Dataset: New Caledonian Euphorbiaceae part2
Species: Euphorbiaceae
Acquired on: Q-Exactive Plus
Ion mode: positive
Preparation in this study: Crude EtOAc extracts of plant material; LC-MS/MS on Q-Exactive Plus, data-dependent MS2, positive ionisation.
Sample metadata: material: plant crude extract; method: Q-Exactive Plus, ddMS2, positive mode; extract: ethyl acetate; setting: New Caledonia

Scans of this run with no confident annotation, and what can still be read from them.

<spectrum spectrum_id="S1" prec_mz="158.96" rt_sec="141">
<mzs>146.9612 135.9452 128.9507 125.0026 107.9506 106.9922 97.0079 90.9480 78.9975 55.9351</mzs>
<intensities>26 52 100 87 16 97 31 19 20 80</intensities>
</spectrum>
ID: Likely inorganic or metal-containing ion.

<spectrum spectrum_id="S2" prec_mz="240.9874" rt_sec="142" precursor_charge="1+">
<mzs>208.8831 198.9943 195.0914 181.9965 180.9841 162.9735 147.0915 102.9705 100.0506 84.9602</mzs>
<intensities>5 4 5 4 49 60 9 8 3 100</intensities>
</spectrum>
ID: Likely inorganic or metal-containing ion.

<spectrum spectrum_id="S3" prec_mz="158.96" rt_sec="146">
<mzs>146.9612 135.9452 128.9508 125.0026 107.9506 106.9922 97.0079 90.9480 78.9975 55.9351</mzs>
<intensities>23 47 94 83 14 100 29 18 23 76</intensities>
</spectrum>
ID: Likely inorganic or metal-containing ion.

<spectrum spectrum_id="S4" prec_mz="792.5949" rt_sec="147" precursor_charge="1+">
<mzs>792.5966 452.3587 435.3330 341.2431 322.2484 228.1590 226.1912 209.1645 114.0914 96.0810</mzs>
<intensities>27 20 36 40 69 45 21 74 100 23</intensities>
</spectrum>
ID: Small ions: 114.0914 C6H12NO+, 96.0810 C6H10N+. No confident formula. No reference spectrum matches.

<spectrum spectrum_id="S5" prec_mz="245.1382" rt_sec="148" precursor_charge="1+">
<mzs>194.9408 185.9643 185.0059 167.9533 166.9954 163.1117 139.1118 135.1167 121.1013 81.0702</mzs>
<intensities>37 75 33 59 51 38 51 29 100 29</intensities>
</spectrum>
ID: Small ions: 139.1118 C9H15O+, 81.0702 C6H9+. No confident formula. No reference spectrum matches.

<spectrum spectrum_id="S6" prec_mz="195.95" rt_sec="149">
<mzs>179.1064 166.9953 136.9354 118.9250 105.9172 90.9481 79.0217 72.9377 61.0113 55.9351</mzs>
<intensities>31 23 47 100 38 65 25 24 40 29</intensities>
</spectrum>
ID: Likely inorganic or metal-containing ion.

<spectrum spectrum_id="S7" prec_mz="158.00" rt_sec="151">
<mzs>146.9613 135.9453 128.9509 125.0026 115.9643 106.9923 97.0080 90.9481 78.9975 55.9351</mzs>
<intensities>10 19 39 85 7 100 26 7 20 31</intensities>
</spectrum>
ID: Likely inorganic or metal-containing ion.

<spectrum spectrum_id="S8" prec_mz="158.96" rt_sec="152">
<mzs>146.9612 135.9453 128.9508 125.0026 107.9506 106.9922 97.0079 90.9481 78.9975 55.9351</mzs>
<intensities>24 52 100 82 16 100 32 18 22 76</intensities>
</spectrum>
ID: Likely inorganic or metal-containing ion.

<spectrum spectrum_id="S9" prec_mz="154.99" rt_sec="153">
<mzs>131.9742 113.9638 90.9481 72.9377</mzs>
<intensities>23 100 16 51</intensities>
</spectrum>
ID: Likely inorganic or metal-containing ion.

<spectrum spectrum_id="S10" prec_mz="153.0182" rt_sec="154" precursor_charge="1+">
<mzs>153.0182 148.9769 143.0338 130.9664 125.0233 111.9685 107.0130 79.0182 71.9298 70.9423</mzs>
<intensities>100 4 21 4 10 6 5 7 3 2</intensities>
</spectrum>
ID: Small ions: 125.0233 C6H5O3+, 79.0182 C5H3O+. No confident formula. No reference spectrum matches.

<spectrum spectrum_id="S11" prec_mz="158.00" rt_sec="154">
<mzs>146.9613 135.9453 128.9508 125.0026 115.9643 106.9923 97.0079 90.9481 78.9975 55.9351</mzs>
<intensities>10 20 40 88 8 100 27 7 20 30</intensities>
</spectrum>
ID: Likely inorganic or metal-containing ion.

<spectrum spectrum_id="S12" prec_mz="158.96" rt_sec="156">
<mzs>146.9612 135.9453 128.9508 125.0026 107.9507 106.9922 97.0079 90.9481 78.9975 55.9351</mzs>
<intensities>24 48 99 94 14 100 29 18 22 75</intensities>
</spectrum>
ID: Likely inorganic or metal-containing ion.

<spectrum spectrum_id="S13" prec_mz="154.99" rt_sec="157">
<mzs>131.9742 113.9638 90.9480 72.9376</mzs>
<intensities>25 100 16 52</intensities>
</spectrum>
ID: Likely inorganic or metal-containing ion.

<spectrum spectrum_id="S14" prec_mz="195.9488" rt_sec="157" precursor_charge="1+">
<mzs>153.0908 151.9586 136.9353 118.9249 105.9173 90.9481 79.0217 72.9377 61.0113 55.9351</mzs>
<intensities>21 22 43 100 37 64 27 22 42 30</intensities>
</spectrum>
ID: Likely inorganic or metal-containing ion.

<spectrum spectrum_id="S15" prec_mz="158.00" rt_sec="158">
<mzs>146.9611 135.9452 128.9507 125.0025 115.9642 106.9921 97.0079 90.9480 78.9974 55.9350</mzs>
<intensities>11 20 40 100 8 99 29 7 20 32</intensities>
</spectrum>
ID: Likely inorganic or metal-containing ion.
